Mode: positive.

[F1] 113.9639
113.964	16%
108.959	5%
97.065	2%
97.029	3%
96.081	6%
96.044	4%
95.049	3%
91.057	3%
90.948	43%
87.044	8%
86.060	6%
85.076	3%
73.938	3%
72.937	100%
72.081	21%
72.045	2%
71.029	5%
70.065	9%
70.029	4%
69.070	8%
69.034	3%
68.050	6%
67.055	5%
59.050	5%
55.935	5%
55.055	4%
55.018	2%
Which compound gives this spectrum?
Probably not a sample metabolite as such: iron adduct ion, FeC2H4NO+. RT = 1.4 min

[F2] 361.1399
361.139	13% C18H21N2O6+ (precursor)
344.207	14%
344.071	9%
307.166	6%
298.140	7%
289.155	7% C16H21N2O3+ (loss of C2O3)
272.128	15% C16H18NO3+ (loss of C2H3NO3)
270.113	4% C16H16NO3+ (loss of C2H5NO3)
261.160	7% C15H21N2O2+ (loss of C3O4)
260.150	5%
252.160	13%
247.129	17%
231.061	19% C8H11N2O6+
203.067	5% C7H11N2O5+
201.124	16%
185.056	22% C7H9N2O4+
182.101	12%
181.097	100% C9H13N2O2+
166.123	5% C10H16NO+
165.055	5% C9H9O3+
163.039	7% C9H7O3+
158.045	6% C6H8NO4+
157.061	5% C6H9N2O3+
154.123	4% C9H16NO+
132.102	15% C6H14NO2+
130.051	7% C5H8NO3+
116.071	11% C5H10NO2+
111.045	5% C6H7O2+
88.039	13% C3H6NO2+
87.100	5%
86.097	56% C5H12N+
84.081	4% C5H10N+
81.034	11% C5H5O+
72.081	9% C4H10N+
70.066	9% C4H8N+
70.029	13% C3H4NO+
What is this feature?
Ion C18H21N2O6+, likely [M+H]+ of C18H20N2O6; structure open. This scan alone may not settle the call. RT = 1.4 min

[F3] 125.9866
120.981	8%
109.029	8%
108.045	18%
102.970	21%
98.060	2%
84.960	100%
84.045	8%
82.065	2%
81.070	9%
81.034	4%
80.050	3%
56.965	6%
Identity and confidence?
Probably not a sample metabolite as such: calcium adduct ion, CaC3H4NO2+. RT = 1.4 min

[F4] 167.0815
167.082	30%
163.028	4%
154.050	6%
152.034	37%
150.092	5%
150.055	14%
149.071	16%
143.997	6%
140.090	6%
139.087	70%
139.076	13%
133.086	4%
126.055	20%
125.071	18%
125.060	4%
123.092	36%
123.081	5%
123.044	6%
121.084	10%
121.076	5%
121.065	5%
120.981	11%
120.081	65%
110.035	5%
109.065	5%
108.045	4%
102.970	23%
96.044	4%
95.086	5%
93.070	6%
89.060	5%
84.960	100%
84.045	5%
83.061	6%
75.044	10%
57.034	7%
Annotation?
Ion C8H11N2O2+, likely [M+H]+ of C8H10N2O2; structure open. RT = 1.3 min

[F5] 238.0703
238.071	8% C11H12NO5+ (precursor)
192.066	14% C10H10NO3+ (loss of CH2O2)
170.045	4%
164.071	19% C9H10NO2+ (loss of C2H2O3)
143.054	7%
142.050	100% C6H8NO3+ (loss of C5H4O2)
133.086	4%
115.059	4%
114.055	58% C5H8NO2+
96.044	3%
89.060	10%
84.045	26% C4H6NO+
81.034	4% C5H5O+
68.050	5% C4H6N+
Best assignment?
[M+H]+ of C11H11NO5; best candidate, uncertain: O=C(CN1C(=O)CCC1C(=O)O)c1ccco1. Likely class: Carboxylic acids and derivatives. RT = 1.0 min.
Possible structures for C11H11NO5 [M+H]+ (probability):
  O=C(CN1C(=O)CCC1C(=O)O)c1ccco1 (0.70)
  something else (0.30)

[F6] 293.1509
293.149	100% C15H21N2O4+ (precursor)
276.123	11% C15H18NO4+ (loss of NH3)
276.096	6%
275.091	51%
248.092	13% C13H14NO4+ (loss of C2H7N)
247.108	17% C13H15N2O3+ (loss of C2H6O)
234.075	29%
233.081	50% C13H13O4+ (loss of C2H8N2)
230.081	7% C13H12NO3+ (loss of C2H9NO)
206.081	10% C11H12NO3+ (loss of C4H9NO)
202.086	8% C12H12NO2+ (loss of C3H9NO2)
182.082	21% C9H12NO3+
167.082	27% C8H11N2O2+
166.086	25% C9H12NO2+
165.055	30% C9H9O3+
152.107	7% C9H14NO+
139.076	10% C8H11O2+
139.039	9% C7H7O3+
137.024	43% C7H5O3+
136.076	65% C8H10NO+
129.066	6% C5H9N2O2+
129.055	5% C6H9O3+
120.081	32% C8H10N+
116.071	22% C5H10NO2+
114.055	40% C5H8NO2+
111.044	7% C6H7O2+
101.071	14% C4H9N2O+
96.044	21% C5H6NO+
95.049	7% C6H7O+
86.097	34% C5H12N+
85.065	8% C5H9O+
84.081	11% C5H10N+
84.045	12% C4H6NO+
83.049	10% C5H7O+
81.034	17% C5H5O+
70.066	26% C4H8N+
What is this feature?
Best ion formula, uncertain: C15H21N2O4+. This scan alone may not settle the call. RT = 1.3 min

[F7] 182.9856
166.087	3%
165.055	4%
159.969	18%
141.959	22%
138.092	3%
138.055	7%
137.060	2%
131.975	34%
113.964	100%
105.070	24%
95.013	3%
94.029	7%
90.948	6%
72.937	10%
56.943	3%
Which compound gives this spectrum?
Reads as inorganic or metal-containing ion. RT = 1.3 min

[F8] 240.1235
240.123	100% C12H18NO4+ (precursor)
224.055	13%
223.108	39%
223.060	17%
222.113	26% C12H16NO3+ (loss of H2O)
222.076	32%
205.097	14%
197.129	58%
196.098	16% C10H14NO3+ (loss of C2H4O)
195.113	24%
195.066	15% C10H11O4+ (loss of C2H7N)
194.118	20% C11H16NO2+ (loss of CH2O2)
194.082	57% C10H12NO3+ (loss of C2H6O)
181.050	19% C9H9O4+ (loss of C3H9N)
179.071	12% C10H11O3+ (loss of C2H7NO)
178.086	15% C10H12NO2+ (loss of C2H6O2)
177.103	23%
177.055	17% C10H9O3+ (loss of C2H9NO)
176.071	15% C10H10NO2+ (loss of C2H8O2)
166.086	16% C9H12NO2+ (loss of C3H6O2)
153.055	13% C8H9O3+ (loss of C4H9NO)
152.071	43% C8H10NO2+ (loss of C4H8O2)
148.076	13% C9H10NO+ (loss of C3H8O3)
140.071	16% C7H10NO2+
134.097	32% C9H12N+
126.055	28% C6H8NO2+
124.076	22% C7H10NO+
111.044	22% C6H7O2+
108.045	18% C6H6NO+
89.060	20% C4H9O2+
86.097	44% C5H12N+
84.081	27% C5H10N+
84.045	24% C4H6NO+
81.034	15% C5H5O+
70.066	13% C4H8N+
69.034	13% C4H5O+
What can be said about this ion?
Ion C12H18NO4+, likely [M+H]+ of C12H17NO4; structure open. RT = 1.4 min

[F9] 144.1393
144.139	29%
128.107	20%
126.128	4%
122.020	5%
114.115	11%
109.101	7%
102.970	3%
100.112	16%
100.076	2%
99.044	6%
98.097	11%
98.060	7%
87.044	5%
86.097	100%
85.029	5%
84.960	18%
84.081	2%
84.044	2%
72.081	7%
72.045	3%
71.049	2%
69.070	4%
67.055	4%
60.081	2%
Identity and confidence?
Mass differences fit C2H6O to 98.097. By mass alone: 128.107 C7H14NO+, 100.112 C6H14N+, 98.097 C6H12N+, 86.097 C5H12N+, 72.081 C4H10N+. Commonly read as 86.097 (leucine or isoleucine immonium), though other structures fit. Formula: undetermined. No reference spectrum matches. RT = 0.6 min

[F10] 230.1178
230.118	100% C14H16NO2+ (precursor)
214.144	5%
214.087	4% C13H12NO2+ (loss of CH4)
213.076	5%
212.129	4%
212.092	17%
196.134	12%
195.066	6%
194.155	4%
185.081	6%
185.027	5%
184.097	12%
167.070	5%
166.123	4%
156.102	4%
139.076	4% C8H11O2+ (loss of C6H5N)
137.060	4% C8H9O2+ (loss of C6H7N)
128.107	5%
127.076	4% C7H11O2+
123.081	4% C8H11O+
121.065	38% C8H9O+
117.074	5%
116.071	40% C5H10NO2+
110.060	18% C6H8NO+
104.071	4% C4H10NO2+
100.076	5% C5H10NO+
99.044	4% C5H7O2+
97.065	3% C6H9O+
95.049	4% C6H7O+
93.070	4% C7H9+
86.097	43%
81.070	7% C6H9+
81.034	4% C5H5O+
72.081	15% C4H10N+
70.066	10% C4H8N+
58.066	5% C3H8N+
Which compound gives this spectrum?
Ion C14H16NO2+, likely [M+H]+ of C14H15NO2; structure open. RT = 1.5 min

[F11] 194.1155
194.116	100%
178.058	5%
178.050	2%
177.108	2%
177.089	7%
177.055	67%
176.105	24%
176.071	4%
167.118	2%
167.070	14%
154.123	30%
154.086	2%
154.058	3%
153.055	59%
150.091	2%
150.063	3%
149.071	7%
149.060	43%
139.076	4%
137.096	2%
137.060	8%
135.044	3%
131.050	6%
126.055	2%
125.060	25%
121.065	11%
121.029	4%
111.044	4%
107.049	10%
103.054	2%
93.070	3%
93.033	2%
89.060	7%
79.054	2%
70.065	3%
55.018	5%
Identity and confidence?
Ion formula C9H17NNaO2+; adduct and structure open. This ion alone may not settle the call. RT = 1.1 min

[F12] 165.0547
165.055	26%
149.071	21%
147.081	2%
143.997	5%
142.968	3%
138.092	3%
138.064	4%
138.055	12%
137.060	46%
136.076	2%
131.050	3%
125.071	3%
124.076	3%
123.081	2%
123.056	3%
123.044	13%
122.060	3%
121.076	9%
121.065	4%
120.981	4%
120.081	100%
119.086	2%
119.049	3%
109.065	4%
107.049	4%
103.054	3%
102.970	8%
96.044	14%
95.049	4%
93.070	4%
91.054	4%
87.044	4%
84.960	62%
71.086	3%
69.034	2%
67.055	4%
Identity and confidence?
Mass differences fit CO to 137.060, C2H2O to 123.044. By mass alone: 137.060 C8H9O2+, 123.044 C7H7O2+, 96.044 C5H6NO+. Formula: undetermined. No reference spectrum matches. RT = 1.5 min

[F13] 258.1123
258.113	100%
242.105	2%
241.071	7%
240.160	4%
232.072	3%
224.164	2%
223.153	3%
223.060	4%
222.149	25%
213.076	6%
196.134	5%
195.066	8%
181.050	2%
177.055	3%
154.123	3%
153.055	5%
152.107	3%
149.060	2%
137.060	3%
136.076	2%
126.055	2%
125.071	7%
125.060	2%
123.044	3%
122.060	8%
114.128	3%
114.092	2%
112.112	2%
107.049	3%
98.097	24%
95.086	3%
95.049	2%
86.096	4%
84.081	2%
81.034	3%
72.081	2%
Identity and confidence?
Best ion formula, uncertain: C15H16NO3+. This scan alone may not settle the call. RT = 1.5 min

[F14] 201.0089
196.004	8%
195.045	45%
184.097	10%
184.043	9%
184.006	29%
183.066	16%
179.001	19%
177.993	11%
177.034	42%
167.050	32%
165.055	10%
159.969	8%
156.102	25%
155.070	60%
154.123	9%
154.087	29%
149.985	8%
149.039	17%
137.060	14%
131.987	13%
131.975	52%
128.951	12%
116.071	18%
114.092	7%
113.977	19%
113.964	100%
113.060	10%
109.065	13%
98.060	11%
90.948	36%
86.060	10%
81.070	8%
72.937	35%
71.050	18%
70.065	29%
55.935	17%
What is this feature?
Probably not a sample metabolite as such: iron adduct ion, FeC7H10N2Na+. RT = 1.2 min

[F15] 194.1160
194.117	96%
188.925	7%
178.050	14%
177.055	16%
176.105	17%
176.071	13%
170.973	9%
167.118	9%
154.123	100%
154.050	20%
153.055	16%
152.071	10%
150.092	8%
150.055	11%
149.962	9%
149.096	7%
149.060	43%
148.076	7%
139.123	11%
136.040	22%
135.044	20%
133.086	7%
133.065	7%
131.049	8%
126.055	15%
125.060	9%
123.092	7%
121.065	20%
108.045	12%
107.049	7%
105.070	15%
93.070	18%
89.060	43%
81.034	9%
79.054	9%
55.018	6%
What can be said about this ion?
Mass differences fit H2O to 176.105. By mass alone: 154.123 C9H16NO+, 152.071 C8H10NO2+, 150.092 C9H12NO+, 149.096 C10H13O+, 133.086 C6H13O3+, 126.055 C6H8NO2+, 125.060 C7H9O2+, 123.092 C7H11N2+, 121.065 C8H9O+, 108.045 C6H6NO+, 107.049 C7H7O+, 105.070 C8H9+, 93.070 C7H9+, 89.060 C4H9O2+, 81.034 C5H5O+, 79.054 C6H7+, 55.018 C3H3O+. Commonly read as 89.060 (polyethylene glycol unit), though other structures fit. Formula: undetermined. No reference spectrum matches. RT = 1.5 min

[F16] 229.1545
229.155	11% C11H21N2O3+ (precursor)
213.022	7%
212.129	7% C11H18NO3+ (loss of NH3)
212.092	17%
211.097	6%
211.061	9%
210.149	6%
195.066	6%
194.154	17%
185.081	7%
184.134	6% C10H18NO2+ (loss of CH3NO)
184.097	15% C9H14NO3+ (loss of C2H7N)
184.069	6%
183.113	11% C9H15N2O2+ (loss of C2H6O)
183.066	60%
167.071	8%
167.016	8%
166.123	20% C10H16NO+ (loss of CH5NO2)
166.087	6% C9H12NO2+ (loss of C2H9NO)
165.091	5% C10H13O2+ (loss of CH8N2O)
165.055	27%
137.060	14% C8H9O2+ (loss of C3H12N2O)
123.044	6% C7H7O2+
121.065	40% C8H9O+
118.087	8% C5H12NO2+
116.071	100% C5H10NO2+
110.060	19% C6H8NO+
99.044	7% C5H7O2+
95.086	7% C7H11+
93.070	8% C7H9+
86.097	76% C5H12N+
86.060	7% C4H8NO+
84.081	6% C5H10N+
84.045	12% C4H6NO+
72.081	20% C4H10N+
70.065	16% C4H8N+
Best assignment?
Best ion formula, uncertain: C11H21N2O3+. Likely class: Carboxylic acids and derivatives. RT = 1.5 min.
Possible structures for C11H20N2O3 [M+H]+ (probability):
  Leucylproline, CC(C)CC(N)C(=O)N1CCCC1C(=O)O (0.16)
  something else (0.84)

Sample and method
Source: Homo sapiens
Mass spectrometer: Q Exactive
Preparation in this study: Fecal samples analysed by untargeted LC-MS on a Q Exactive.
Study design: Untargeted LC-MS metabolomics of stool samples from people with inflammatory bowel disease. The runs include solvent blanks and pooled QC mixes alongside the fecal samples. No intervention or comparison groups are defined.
Clinical group: inflammatory bowel disease
Material: feces
Data set: IBD Stool Samples Metabolomics
